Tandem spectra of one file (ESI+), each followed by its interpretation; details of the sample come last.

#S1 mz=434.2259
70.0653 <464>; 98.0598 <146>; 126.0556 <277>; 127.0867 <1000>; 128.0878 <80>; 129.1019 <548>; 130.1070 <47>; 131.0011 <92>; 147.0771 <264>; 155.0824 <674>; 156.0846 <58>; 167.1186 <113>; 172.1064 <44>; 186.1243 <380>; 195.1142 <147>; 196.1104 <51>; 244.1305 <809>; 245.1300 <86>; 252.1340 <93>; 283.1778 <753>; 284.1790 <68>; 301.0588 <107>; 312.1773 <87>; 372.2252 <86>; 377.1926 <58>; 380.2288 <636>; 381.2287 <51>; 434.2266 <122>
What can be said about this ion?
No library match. No confident formula. Small ions: 167.1186 C9H15N2O+, 126.0556 C6H8NO2+, 70.0653 C4H8N+. Possible markers: 70.0653 (proline immonium). It comes off at 124 s.

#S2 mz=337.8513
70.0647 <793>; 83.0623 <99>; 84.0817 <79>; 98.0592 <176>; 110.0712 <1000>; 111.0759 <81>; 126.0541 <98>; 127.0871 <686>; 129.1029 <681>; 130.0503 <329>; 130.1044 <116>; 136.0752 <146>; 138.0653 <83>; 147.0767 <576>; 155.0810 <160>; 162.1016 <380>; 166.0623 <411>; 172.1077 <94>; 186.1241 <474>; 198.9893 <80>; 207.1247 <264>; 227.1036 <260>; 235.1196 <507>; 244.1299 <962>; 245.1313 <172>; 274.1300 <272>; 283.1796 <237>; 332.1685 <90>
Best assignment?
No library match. No confident formula. Small ions: 130.0503 C5H8NO3+, 129.1029 C6H13N2O+, 127.0871 C6H11N2O+, 84.0817 C5H10N+, 70.0647 C4H8N+. Possible markers: 70.0647 (proline immonium). It comes off at 99 s.

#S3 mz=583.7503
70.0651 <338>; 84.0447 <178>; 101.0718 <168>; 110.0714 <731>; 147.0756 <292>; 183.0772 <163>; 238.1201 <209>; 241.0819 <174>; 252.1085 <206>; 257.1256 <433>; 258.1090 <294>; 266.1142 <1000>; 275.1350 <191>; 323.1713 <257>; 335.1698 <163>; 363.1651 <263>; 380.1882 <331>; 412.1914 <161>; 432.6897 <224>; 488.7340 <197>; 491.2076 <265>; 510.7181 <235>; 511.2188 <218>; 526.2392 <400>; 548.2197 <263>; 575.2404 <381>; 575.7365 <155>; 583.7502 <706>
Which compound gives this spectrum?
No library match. No confident formula. Small ions: 147.0756 C5H11N2O3+, 101.0718 C4H9N2O+, 84.0447 C4H6NO+, 70.0651 C4H8N+. Possible markers: 84.0447 (glutamate or glutamine fragment), 70.0651 (proline immonium). It comes off at 135 s.

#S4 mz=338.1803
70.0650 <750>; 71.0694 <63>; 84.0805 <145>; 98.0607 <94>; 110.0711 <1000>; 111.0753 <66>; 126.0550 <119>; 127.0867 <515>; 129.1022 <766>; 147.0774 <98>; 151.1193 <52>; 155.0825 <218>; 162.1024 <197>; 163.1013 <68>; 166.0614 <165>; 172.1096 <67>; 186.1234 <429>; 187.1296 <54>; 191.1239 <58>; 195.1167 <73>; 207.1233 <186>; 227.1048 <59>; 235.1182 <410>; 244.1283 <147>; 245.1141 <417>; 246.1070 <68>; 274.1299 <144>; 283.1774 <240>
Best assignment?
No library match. No confident formula. Small ions: 162.1024 C9H12N3+, 98.0607 C5H8NO+, 84.0805 C5H10N+, 70.0650 C4H8N+. Possible markers: 70.0650 (proline immonium). It comes off at 131 s.

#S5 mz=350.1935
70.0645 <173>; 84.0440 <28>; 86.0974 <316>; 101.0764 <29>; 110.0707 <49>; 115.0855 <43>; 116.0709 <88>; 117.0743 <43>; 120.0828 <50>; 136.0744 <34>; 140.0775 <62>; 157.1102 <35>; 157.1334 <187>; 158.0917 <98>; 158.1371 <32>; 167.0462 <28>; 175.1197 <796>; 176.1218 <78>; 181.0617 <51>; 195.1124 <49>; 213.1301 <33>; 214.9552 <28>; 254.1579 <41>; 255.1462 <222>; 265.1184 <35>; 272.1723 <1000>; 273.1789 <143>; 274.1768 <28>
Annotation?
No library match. No confident formula. Small ions: 158.0917 C6H12N3O2+, 116.0709 C5H10NO2+, 86.0974 C5H12N+, 70.0645 C4H8N+. Possible markers: 86.0974 (leucine or isoleucine immonium), 70.0645 (proline immonium). It comes off at 116 s.

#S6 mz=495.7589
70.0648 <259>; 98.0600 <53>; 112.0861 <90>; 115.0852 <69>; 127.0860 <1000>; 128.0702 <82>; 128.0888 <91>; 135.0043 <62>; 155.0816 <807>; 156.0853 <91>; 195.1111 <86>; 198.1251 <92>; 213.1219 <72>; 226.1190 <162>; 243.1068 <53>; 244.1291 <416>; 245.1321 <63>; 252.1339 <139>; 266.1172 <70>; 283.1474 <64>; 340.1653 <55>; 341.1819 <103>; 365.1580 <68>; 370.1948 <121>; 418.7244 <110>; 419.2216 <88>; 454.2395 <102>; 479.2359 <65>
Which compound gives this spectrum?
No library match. No confident formula. Small ions: 112.0861 C5H10N3+, 70.0648 C4H8N+. Possible markers: 70.0648 (proline immonium). It comes off at 94 s.

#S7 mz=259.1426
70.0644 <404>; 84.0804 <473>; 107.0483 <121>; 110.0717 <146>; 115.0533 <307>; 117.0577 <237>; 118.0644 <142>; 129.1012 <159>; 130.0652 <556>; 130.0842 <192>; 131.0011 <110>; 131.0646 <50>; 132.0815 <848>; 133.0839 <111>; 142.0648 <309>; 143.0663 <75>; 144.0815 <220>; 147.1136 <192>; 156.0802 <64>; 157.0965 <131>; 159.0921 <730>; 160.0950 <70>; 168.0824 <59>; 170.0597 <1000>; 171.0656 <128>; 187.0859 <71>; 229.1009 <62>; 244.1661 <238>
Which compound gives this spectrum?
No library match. No confident formula. Small ions: 156.0802 C11H10N+, 142.0648 C10H8N+, 132.0815 C9H10N+, 130.0652 C9H8N+, 118.0644 C8H8N+, 84.0804 C5H10N+, 70.0644 C4H8N+. Possible markers: 130.0652 (indole methylene), 84.0804 (lysine or pipecolate immonium), 70.0644 (proline immonium). It comes off at 125 s.

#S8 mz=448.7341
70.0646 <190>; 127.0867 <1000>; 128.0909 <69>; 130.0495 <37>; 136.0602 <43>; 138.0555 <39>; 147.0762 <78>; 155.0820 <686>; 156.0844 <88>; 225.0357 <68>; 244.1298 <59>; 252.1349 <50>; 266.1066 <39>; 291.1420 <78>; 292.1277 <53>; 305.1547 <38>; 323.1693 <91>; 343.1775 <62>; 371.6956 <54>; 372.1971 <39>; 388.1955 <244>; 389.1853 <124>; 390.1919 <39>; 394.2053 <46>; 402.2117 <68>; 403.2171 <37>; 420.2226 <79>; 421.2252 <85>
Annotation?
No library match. No confident formula. Small ions: 147.0762 C5H11N2O3+, 70.0646 C4H8N+. Possible markers: 70.0646 (proline immonium). It comes off at 102 s.

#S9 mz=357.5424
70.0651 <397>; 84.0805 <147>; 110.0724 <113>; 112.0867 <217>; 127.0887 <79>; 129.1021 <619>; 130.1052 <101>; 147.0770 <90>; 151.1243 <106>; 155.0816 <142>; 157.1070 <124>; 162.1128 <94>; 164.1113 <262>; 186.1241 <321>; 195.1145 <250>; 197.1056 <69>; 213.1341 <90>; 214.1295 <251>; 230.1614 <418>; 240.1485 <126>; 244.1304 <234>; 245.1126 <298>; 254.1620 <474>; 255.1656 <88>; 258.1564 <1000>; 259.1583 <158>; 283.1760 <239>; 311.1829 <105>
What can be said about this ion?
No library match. No confident formula. Small ions: 112.0867 C5H10N3+, 84.0805 C5H10N+, 70.0651 C4H8N+. Possible markers: 70.0651 (proline immonium). It comes off at 138 s.

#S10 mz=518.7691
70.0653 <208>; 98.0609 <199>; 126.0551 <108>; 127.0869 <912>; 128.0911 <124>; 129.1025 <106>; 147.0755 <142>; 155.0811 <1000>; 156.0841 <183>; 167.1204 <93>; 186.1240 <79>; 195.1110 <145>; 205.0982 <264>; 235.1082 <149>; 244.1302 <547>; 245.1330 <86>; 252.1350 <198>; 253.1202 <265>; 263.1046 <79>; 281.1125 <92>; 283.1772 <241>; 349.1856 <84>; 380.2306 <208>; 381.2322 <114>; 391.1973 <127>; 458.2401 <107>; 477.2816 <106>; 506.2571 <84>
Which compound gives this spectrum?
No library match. No confident formula. Small ions: 147.0755 C5H11N2O3+, 129.1025 C6H13N2O+, 127.0869 C6H11N2O+, 98.0609 C5H8NO+, 70.0653 C4H8N+. Possible markers: 70.0653 (proline immonium). It comes off at 113 s.

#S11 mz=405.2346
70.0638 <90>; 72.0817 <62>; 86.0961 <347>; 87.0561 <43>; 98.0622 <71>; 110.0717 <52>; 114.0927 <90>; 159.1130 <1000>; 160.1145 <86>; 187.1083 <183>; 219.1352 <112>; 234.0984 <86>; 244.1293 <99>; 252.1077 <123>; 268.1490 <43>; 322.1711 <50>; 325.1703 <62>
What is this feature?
[M+H]+ of C17H32N4O7; a weak lead is CC(C)CC(NC(=O)C(NC(=O)C(N)CO)C(C)C)C(=O)NC(CO)C(=O)O or something close to it. Estimated probability 0.52. It comes off at 122 s.
Ranked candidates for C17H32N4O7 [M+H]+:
- CC(C)CC(NC(=O)C(NC(=O)C(N)CO)C(C)C)C(=O)NC(CO)C(=O)O: 40%
- CCC(C)C(NC(=O)C(NC(=O)C(N)CO)C(C)C)C(=O)NC(CO)C(=O)O (in silico): 4%
- other: 56%
Annotated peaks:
- 325.1703 C11H25N4O7+ (loss of C6H8)
- 268.1490 C9H22N3O6+ (loss of C8H11NO)
- 252.1077 C9H18NO7+ (loss of C8H15N3)
- 244.1293 C10H18N3O4+ (loss of C7H15NO3)
- 234.0984 C9H16NO6+ (loss of C8H17N3O)
- 219.1352 C9H19N2O4+ (loss of C8H14N2O3)
- 187.1083 C8H15N2O3+
- 159.1130 C7H15N2O2+
- 110.0717 C5H8N3+
- 87.0561 C3H7N2O+
- 86.0961 C5H12N+
- 72.0817 C4H10N+

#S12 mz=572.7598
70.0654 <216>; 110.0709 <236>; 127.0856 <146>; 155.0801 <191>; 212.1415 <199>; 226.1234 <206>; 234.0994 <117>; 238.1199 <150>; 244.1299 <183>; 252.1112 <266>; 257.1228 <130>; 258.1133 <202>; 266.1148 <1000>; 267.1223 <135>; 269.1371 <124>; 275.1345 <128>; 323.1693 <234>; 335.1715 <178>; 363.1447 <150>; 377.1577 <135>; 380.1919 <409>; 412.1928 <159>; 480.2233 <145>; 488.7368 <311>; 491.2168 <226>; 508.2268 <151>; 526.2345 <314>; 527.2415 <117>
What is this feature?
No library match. No confident formula. Small ions: 110.0709 C5H8N3+, 70.0654 C4H8N+. Possible markers: 110.0709 (histidine immonium), 70.0654 (proline immonium). It comes off at 133 s.

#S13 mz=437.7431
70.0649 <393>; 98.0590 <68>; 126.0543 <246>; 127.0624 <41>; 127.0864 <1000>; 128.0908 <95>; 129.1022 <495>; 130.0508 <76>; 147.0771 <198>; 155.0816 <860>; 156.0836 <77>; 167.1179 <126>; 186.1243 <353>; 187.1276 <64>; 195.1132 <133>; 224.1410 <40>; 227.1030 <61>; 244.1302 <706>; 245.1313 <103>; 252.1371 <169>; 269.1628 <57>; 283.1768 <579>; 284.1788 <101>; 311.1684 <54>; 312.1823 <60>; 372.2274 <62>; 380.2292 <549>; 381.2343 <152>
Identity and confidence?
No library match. No confident formula. Small ions: 130.0508 C5H8NO3+, 70.0649 C4H8N+. Possible markers: 70.0649 (proline immonium). It comes off at 133 s.

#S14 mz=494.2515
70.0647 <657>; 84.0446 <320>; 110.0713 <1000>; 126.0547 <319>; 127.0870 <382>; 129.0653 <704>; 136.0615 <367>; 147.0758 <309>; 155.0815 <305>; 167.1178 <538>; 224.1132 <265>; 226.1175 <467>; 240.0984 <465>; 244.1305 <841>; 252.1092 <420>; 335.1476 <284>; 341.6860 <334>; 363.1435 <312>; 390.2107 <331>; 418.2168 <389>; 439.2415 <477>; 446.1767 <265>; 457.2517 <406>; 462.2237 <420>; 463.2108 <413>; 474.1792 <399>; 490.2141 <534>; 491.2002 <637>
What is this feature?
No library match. No confident formula. Mass differences fit CH5N to 463.2108, CH4O to 462.2237. Small ions: 147.0758 C5H11N2O3+, 129.0653 C5H9N2O2+, 127.0870 C6H11N2O+, 84.0446 C4H6NO+, 70.0647 C4H8N+. Possible markers: 84.0446 (glutamate or glutamine fragment), 70.0647 (proline immonium). It comes off at 139 s.

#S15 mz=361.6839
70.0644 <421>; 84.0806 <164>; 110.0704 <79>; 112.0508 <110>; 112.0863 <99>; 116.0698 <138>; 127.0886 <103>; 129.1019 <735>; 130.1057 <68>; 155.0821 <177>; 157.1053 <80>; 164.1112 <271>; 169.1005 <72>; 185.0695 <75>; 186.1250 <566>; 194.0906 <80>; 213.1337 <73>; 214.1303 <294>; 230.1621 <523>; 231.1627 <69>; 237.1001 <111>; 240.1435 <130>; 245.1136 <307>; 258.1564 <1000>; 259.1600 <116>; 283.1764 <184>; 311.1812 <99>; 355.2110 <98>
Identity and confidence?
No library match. No confident formula. Small ions: 116.0698 C5H10NO2+, 112.0863 C5H10N3+, 84.0806 C5H10N+, 70.0644 C4H8N+. Possible markers: 84.0806 (lysine or pipecolate immonium), 70.0644 (proline immonium). It comes off at 138 s.

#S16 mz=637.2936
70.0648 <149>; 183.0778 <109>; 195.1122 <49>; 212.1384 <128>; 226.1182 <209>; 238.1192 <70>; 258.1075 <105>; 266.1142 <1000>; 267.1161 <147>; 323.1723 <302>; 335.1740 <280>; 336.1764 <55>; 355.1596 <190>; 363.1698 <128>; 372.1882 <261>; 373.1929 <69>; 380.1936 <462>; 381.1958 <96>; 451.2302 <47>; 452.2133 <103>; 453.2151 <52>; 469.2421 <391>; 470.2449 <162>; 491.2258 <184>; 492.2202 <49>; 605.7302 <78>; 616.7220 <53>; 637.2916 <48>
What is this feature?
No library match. Tentative formulas, best first: C26H45N4O14+ (93% of fragment height). Small ions: 70.0648 C4H8N+. It comes off at 135 s.

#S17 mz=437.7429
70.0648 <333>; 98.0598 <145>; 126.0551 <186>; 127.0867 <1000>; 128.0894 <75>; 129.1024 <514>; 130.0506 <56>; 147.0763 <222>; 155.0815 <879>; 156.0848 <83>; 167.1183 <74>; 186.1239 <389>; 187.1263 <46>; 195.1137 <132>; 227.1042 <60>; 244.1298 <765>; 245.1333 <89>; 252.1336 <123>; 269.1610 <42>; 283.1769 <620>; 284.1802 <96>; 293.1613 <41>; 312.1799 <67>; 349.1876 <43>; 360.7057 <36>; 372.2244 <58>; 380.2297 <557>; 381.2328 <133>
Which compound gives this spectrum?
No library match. No confident formula. Small ions: 167.1183 C9H15N2O+, 147.0763 C5H11N2O3+, 130.0506 C5H8NO3+, 70.0648 C4H8N+. Possible markers: 70.0648 (proline immonium). It comes off at 100 s.

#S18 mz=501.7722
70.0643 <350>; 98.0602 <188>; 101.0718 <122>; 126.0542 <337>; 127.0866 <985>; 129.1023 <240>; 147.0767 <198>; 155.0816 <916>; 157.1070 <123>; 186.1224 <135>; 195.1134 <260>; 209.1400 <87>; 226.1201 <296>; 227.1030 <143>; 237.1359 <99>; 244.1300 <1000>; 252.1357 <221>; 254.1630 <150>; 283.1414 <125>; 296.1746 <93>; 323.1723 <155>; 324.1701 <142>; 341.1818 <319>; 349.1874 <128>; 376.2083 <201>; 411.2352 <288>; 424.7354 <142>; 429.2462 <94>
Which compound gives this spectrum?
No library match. No confident formula. Small ions: 101.0718 C4H9N2O+, 70.0643 C4H8N+. Possible markers: 70.0643 (proline immonium). It comes off at 94 s.

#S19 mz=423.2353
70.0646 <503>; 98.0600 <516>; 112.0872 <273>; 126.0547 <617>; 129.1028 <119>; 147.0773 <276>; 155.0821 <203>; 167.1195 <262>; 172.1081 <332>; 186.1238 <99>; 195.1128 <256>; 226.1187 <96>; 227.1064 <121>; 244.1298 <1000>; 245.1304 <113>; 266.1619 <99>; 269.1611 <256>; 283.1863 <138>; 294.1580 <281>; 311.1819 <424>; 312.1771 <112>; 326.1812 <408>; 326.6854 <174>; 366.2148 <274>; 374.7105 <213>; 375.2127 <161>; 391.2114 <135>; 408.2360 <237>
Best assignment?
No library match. No confident formula. Small ions: 129.1028 C6H13N2O+, 70.0646 C4H8N+. Possible markers: 70.0646 (proline immonium). It comes off at 126 s.

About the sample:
Sample origin: Homo sapiens
Instrument: maXis
Sample metadata: treatment: before tooth brushing; extract: methanol; material: saliva; time: time point 1
Data set: SEED - Saliva Metabolomics
